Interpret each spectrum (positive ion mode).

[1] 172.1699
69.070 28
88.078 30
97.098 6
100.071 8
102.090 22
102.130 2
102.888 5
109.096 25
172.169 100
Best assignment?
Ion C10H22NO+, likely [M+H]+ of C10H21NO; structure open. Elutes at 21.0 min.

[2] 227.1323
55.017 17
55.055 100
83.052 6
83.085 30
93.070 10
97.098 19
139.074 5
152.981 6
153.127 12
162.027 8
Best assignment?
Candidate ion formulas, none certain: C10H19N4S+ (score 0.10, explains 60%). Low-mass fragments fit 83.085 C6H11+, 55.055 C4H7+. Elutes at 21.5 min.

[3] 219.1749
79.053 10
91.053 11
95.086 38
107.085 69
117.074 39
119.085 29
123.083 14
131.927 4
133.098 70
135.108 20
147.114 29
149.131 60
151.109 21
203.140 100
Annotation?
Composition C15H23O+; not identified further. Much of the strong signal is not assigned to this ion. Elutes at 22.5 min.

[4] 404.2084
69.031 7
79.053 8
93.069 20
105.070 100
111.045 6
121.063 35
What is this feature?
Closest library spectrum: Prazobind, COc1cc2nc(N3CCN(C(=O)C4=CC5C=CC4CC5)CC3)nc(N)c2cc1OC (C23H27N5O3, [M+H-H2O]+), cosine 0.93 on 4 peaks; too weak to name it. Elutes at 21.3 min.

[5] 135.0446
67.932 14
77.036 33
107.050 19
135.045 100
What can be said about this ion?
Ion C8H7O2+, likely [M+H]+ of C8H6O2; structure open. Elutes at 22.0 min.

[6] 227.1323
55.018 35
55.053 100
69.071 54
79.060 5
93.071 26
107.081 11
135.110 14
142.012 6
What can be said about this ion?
Candidate ion formulas, none certain: C10H19N4S+ (score 0.12, explains 72%). Low-mass fragments fit 93.071 C7H9+, 69.071 C5H9+, 55.053 C4H7+. Elutes at 21.2 min.

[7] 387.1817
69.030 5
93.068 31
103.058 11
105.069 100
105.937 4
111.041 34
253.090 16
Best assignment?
Tentative composition C22H27O6+. A better scan would help confirm this. Elutes at 21.3 min.
Peak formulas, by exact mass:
93.068: C7H9+
105.069: C8H9+

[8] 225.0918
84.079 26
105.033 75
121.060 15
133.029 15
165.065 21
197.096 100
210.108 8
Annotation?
Mass differences fit CO to 197.096. Elutes at 22.1 min.

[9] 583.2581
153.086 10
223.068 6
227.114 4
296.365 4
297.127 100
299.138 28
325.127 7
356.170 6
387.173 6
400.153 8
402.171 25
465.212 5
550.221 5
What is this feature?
Tentative composition C33H35N4O6+. Elutes at 22.8 min.
Possible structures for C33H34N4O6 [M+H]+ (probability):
C=CC1=C(C)C(=O)NC1=Cc1[nH]c(Cc2[nH]c3c(c2CCC(=O)O)C(C)C2=C(C=C)C(=O)NC2=C3)c(CCC(=O)O)c1C: 0.15
COc1cn2c(c(Cc3c4n(cc(OC)c3=O)-c3c(ccnc3CC(C)C)C4O)c1=O)C(=O)c1ccnc(CC(C)C)c1-2 (in silico): 0.03
other: 0.82
Peak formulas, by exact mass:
153.086: C4H13N2O4+
223.068: C5H11N4O6+
227.114: C9H15N4O3+

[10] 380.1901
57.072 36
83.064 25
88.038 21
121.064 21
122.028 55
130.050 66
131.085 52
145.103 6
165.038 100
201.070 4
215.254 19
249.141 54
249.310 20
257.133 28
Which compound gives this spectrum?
Candidate ion formulas, none certain: C20H30NO4S+ (score 0.40, explains 74%). Low-mass fragments fit 88.038 C3H6NO2+, 57.072 C4H9+. Elutes at 21.4 min.

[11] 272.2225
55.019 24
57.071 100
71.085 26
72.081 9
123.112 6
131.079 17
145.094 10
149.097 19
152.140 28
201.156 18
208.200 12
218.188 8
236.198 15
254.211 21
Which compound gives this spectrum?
Ion C15H30NO3+, likely [M+H]+ of C15H29NO3; structure open. Elutes at 22.2 min.
Peak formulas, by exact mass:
55.019: C3H3O+
57.071: C4H9+
71.085: C5H11+
72.081: C4H10N+
149.097: C10H13O+
254.211: C15H28NO2+

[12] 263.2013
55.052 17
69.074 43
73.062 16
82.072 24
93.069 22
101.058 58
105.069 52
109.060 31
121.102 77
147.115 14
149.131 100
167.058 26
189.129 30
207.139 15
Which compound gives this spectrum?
Ion C17H27O2+, likely [M+H]+ of C17H26O2; structure open. Elutes at 23.2 min.
Possible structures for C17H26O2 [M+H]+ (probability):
Vetiveryl acetate, CC(=O)OC1C=C(C)C2CC(=C(C)C)CC2C(C)C1: 0.21
Valerenyl acetate, CC(=O)OCC(C)=CC1CCC(C)C2CCC(C)=C12: 0.04
CC(=O)OC(C=C(C)C)CC(C)=C1CC=C(C)CC1: 0.03
other: 0.72
Peak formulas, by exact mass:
93.069: C7H9+
105.069: C8H9+
121.102: C9H13+
149.131: C11H17+
189.129: C13H17O+
207.139: C13H19O2+

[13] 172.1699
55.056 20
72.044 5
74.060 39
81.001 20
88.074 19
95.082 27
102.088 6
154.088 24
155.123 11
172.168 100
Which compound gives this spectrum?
Tentatively Decanamide, CCCCCCCCCC(N)=O (C10H21NO, [M+H]+). Elutes at 21.0 min.

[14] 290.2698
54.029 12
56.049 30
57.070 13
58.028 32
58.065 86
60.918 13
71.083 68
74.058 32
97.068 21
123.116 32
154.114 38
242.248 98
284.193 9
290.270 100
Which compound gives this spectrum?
Ion C16H36NO3+, likely [M+H]+ of C16H35NO3; structure open. Elutes at 23.1 min.
Possible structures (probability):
hydroxyhexadecanoate, CCCCCCCCCCCCCCC(O)C(=O)O as [M+NH4]+: 0.10
N,N-bis(2-hydroxyethyl)dodecan-1-amine oxide, CCCCCCCCCCCC[N+]([O-])(CCO)CCO as [M+H]+: 0.03
other: 0.87
Peak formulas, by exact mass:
56.049: C3H6N+
57.070: C4H9+
58.028: C2H4NO+
58.065: C3H8N+
123.116: C9H15+
242.248: C15H32NO+
290.270: C16H36NO3+ (precursor)

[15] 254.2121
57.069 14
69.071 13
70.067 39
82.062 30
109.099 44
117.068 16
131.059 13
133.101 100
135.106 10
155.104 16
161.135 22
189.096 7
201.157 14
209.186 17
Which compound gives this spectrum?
Tentative composition C15H28NO2+. Elutes at 22.2 min.
Peak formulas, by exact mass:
57.069: C4H9+
69.071: C5H9+
70.067: C4H8N+
117.068: C9H9+
133.101: C10H13+

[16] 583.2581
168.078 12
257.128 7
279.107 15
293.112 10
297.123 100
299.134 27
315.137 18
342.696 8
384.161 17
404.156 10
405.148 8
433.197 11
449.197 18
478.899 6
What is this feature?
Tentative composition C33H35N4O6+. Elutes at 22.6 min.
Peak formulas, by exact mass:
257.128: C15H17N2O2+
279.107: C12H15N4O4+
293.112: C14H17N2O5+
299.134: C12H19N4O5+
384.161: C25H22NO3+
433.197: C27H29O5+

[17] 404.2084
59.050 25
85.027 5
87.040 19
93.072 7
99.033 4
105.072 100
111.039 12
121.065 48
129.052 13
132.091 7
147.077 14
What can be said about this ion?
Low-mass fragments fit 93.072 C7H9+, 59.050 C3H7O+. Elutes at 21.3 min.

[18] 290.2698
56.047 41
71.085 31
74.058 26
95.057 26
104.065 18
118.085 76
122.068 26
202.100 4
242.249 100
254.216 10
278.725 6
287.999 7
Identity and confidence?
Low-mass fragments fit 118.085 C5H12NO2+, 71.085 C5H11+. Elutes at 22.9 min.

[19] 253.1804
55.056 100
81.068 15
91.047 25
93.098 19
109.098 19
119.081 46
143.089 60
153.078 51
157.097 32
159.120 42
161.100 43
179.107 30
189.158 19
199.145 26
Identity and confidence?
Tentative composition C15H25O3+. Much of the strong signal is not assigned to this ion. Elutes at 21.5 min.

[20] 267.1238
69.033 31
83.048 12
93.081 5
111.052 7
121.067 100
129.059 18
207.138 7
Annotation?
Tentative composition C14H19O5+. Much of the strong signal is not assigned to this ion. Elutes at 21.1 min.

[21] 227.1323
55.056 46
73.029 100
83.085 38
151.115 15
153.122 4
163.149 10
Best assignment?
Low-mass fragments fit 163.149 C12H19+, 83.085 C6H11+. Elutes at 21.3 min.

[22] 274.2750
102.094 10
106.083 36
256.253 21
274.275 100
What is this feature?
Composition C16H36NO2+; not identified further. Elutes at 23.0 min.

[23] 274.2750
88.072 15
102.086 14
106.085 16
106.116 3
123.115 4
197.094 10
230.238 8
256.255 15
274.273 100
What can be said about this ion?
Tentative composition C16H36NO2+. Elutes at 22.1 min.

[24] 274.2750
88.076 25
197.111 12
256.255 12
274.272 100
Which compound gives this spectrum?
Composition C16H36NO2+; not identified further. Elutes at 21.9 min.
Possible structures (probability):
Palmitic acid, CCCCCCCCCCCCCCCC(=O)O as [M+NH4]+: 0.30
Lauryldiethanolamine, CCCCCCCCCCCCN(CCO)CCO as [M+H]+: 0.04
Methyl pentadecanoate, CCCCCCCCCCCCCCC(=O)OC as [M+NH4]+: 0.03
other: 0.63
Peak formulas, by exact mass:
88.076: C4H10NO+
274.272: C16H36NO2+ (precursor)

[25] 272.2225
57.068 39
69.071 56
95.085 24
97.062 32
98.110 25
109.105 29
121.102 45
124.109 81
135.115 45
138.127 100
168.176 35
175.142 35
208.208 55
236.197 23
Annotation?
Tentative composition C15H30NO3+. Elutes at 22.2 min.
Peak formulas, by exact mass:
57.068: C4H9+
69.071: C5H9+
95.085: C7H11+
121.102: C9H13+
135.115: C10H15+
138.127: C9H16N+
168.176: C11H22N+
208.208: C14H26N+

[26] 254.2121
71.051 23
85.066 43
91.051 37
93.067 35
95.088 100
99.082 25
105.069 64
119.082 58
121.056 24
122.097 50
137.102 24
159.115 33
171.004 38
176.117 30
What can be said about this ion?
Tentative composition C15H28NO2+. Much of the strong signal is not assigned to this ion. Elutes at 22.2 min.

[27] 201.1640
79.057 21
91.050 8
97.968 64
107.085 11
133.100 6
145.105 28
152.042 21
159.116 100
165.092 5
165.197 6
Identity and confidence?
Tentative composition C15H21+. Much of the strong signal is not assigned to this ion. Elutes at 22.1 min.

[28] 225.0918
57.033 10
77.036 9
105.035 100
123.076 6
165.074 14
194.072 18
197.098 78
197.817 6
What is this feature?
Tentatively methyl 2-hydroxy-2,2-diphenylacetate, COC(=O)C(O)(c1ccccc1)c1ccccc1 (C15H14O3, [M+H-H2O]+). Elutes at 22.3 min.
Possible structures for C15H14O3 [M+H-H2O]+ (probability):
methyl 2-hydroxy-2,2-diphenylacetate, COC(=O)C(O)(c1ccccc1)c1ccccc1: 0.64
other: 0.36
Peak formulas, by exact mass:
57.033: C3H5O+
105.035: C7H5O+
197.098: C14H13O+

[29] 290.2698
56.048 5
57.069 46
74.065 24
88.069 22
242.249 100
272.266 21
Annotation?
Candidate ion formulas, none certain: C16H36NO3+ (score 0.28, explains 57%). Low-mass fragments fit 57.069 C4H9+. Elutes at 22.7 min.

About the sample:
Organism: Streptomyces sp.
Mass spectrometer: 6530A Q-TOF LC/MS
Latitude and longitude as deposited: 26.59 N, 102.03 W
Strain: CC228A
Project: Mexican Actinobacterial Isolates
Tags: Streptomyces, Nocardia, Natural products
MassIVE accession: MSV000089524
